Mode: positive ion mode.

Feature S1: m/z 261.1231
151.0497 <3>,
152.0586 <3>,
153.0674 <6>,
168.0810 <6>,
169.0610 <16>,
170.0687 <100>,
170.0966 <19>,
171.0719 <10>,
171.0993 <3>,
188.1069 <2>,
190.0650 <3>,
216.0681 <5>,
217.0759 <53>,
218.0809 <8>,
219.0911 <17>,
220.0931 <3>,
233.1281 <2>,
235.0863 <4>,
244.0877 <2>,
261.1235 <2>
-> Fragments with one fitting formula: 170.0966 C12H12N+, 169.0610 C7H9N2O3+, 168.0810 C12H10N+. No formula scored well. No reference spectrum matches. RT = 4.0 min

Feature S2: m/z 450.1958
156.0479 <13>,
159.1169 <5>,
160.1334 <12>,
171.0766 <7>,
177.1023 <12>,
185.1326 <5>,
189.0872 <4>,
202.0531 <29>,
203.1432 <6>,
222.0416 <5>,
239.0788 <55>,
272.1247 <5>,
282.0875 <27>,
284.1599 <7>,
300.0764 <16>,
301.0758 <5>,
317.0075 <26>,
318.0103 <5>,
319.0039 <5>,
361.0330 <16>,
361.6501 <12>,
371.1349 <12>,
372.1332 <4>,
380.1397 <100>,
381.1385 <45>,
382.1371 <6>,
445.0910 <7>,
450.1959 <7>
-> Fragments with one fitting formula: 171.0766 C7H11N2O3+, 160.1334 C8H18NO2+, 159.1169 C12H15+. No formula scored well. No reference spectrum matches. RT = 4.7 min

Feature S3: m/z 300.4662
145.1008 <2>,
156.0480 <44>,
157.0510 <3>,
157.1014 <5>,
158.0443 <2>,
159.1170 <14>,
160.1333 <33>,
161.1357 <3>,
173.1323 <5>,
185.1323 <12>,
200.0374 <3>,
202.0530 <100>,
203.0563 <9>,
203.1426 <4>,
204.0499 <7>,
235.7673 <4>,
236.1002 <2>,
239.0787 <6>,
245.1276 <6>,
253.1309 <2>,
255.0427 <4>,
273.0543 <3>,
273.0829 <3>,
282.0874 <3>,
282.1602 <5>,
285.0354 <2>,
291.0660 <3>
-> No formula scored well. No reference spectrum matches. RT = 4.8 min

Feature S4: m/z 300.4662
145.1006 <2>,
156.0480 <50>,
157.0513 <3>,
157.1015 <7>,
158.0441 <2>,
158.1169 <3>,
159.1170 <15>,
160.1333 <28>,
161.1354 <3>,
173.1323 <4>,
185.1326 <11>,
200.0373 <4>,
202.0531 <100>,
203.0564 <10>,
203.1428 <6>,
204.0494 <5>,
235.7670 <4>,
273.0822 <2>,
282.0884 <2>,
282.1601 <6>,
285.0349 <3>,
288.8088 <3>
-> No formula scored well. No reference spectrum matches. RT = 4.9 min

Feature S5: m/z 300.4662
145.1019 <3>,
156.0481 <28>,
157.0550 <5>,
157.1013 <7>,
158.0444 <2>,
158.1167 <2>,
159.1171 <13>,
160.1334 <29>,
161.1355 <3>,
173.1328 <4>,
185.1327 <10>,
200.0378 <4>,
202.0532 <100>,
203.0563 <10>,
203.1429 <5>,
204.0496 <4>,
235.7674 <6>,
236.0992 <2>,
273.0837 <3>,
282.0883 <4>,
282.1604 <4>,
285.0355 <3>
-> No formula scored well. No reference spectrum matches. RT = 6.2 min

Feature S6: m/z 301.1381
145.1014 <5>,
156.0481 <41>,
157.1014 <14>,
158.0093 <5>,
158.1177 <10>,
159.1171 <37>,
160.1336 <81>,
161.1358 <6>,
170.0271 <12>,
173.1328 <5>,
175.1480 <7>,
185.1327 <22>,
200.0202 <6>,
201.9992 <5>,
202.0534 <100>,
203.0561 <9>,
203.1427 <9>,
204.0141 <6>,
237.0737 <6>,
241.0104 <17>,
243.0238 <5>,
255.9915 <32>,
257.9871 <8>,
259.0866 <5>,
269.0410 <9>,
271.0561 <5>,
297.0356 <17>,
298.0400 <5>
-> Fragments with one fitting formula: 159.1171 C12H15+, 158.1177 C8H16NO2+, 157.1014 C12H13+, 145.1014 C11H13+. No formula scored well. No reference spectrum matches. RT = 7.3 min

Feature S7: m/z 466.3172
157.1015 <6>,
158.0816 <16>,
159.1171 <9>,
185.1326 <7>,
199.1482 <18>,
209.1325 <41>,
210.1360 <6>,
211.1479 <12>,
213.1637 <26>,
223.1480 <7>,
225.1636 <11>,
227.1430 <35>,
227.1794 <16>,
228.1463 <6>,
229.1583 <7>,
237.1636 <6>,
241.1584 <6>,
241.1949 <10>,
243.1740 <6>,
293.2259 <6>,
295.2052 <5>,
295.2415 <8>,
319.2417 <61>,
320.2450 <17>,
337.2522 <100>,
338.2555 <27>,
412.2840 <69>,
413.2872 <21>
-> Fragments with one fitting formula: 159.1171 C12H15+, 157.1015 C12H13+. No formula scored well. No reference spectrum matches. RT = 9.8 min

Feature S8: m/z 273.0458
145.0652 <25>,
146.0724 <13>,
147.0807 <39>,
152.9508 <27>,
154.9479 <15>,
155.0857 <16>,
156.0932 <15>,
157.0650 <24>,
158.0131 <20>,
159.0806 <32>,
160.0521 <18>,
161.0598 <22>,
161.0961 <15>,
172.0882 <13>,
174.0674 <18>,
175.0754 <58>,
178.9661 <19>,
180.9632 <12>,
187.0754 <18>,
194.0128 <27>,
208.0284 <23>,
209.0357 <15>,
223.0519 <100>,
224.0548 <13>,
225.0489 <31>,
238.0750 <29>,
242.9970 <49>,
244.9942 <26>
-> Reads as metal adduct ion. RT = 10.3 min

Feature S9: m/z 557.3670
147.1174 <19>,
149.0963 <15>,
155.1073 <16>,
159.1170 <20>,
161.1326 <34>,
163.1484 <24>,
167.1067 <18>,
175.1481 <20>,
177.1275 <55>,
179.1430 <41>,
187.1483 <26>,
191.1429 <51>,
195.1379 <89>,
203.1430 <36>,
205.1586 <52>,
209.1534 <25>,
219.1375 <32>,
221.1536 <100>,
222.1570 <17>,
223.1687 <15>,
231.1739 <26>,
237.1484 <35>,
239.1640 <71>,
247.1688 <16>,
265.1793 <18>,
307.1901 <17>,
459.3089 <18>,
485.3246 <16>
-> Ranked ion formulas (unconfirmed): C30H53O9+ (score 0.84, explains 96%). If right, neutral C30H52O9, [M+H]+. If C30H53O9+: fragment formulas: 485.3246 C30H45O5+, 459.3089 C28H43O5+, 307.1901 C18H27O4+, 265.1793 C16H25O3+, 247.1688 C16H23O2+, 239.1640 C14H23O3+, 237.1484 C14H21O3+, 231.1739 C16H23O+, 223.1687 C14H23O2+, 221.1536 C14H21O2+, 219.1375 C14H19O2+, 209.1534 C13H21O2+, 205.1586 C14H21O+, 203.1430 C14H19O+, 195.1379 C12H19O2+, 191.1429 C13H19O+, 187.1483 C14H19+, 179.1430 C12H19O+, 177.1275 C12H17O+, 175.1481 C13H19+, 167.1067 C10H15O2+, 163.1484 C12H19+, 161.1326 C12H17+, 159.1170 C12H15+, 155.1073 C9H15O2+, 149.0963 C10H13O+, 147.1174 C11H15+. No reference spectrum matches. RT = 10.4 min

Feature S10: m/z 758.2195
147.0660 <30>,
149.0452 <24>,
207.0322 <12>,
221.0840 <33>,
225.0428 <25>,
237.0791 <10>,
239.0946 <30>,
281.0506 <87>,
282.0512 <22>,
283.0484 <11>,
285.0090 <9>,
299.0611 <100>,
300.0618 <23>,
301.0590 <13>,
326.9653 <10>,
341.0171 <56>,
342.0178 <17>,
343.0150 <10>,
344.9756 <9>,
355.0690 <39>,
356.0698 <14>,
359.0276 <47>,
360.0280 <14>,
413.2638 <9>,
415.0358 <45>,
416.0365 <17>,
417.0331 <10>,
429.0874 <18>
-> Fragments with one fitting formula: 149.0452 C6H5N4O+, 147.0660 C7H7N4+. No formula scored well. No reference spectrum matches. RT = 13.2 min

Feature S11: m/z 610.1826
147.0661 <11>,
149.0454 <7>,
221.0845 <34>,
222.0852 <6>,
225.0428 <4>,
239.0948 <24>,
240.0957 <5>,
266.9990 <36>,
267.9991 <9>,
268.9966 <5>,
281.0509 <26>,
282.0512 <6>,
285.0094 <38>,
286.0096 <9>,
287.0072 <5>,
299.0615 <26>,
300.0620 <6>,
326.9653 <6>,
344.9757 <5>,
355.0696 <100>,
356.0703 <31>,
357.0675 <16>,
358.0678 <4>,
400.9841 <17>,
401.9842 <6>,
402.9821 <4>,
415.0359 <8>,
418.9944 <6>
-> Fragments with one fitting formula: 149.0454 C6H5N4O+, 147.0661 C7H7N4+. No formula scored well. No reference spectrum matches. RT = 14.7 min

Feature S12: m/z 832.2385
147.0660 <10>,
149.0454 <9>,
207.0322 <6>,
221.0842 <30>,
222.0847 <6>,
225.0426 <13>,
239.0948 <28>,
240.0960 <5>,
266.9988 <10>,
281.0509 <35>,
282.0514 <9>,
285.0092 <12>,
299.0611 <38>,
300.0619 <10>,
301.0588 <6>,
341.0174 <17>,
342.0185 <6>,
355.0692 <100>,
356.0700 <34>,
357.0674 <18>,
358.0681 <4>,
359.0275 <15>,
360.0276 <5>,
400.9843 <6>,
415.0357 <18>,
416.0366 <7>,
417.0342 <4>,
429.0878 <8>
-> Fragments with one fitting formula: 149.0454 C6H5N4O+, 147.0660 C7H7N4+. No formula scored well. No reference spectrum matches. RT = 14.9 min

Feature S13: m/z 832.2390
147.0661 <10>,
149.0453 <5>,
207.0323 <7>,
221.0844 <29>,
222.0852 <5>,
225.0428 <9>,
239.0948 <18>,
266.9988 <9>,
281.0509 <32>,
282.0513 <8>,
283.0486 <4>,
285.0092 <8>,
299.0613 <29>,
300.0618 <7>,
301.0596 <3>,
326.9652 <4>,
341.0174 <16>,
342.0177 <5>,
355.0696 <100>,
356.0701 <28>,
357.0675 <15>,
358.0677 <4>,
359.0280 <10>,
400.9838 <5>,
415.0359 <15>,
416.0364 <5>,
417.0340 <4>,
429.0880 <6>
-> Fragments with one fitting formula: 149.0453 C6H5N4O+, 147.0661 C7H7N4+. No formula scored well. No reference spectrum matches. RT = 15.0 min

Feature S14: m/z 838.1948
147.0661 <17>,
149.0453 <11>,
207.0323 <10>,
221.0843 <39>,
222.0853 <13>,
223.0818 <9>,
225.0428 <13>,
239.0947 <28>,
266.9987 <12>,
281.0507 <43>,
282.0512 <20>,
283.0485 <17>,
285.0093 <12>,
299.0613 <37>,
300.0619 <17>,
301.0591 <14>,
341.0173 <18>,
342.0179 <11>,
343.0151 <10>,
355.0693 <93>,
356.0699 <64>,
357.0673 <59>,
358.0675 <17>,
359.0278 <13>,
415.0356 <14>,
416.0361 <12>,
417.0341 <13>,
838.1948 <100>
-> Fragments with one fitting formula: 149.0453 C6H5N4O+, 147.0661 C7H7N4+. No formula scored well. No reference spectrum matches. RT = 15.0 min

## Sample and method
Source: Actinomadura sp.
Mass spectrometer: maXis
Strain: WMMB499
Method: maXis QTOF MS/MS
Title: An Actinomadura Sp. known as wmmb499 which is a prolific producer of new natural products.
Repository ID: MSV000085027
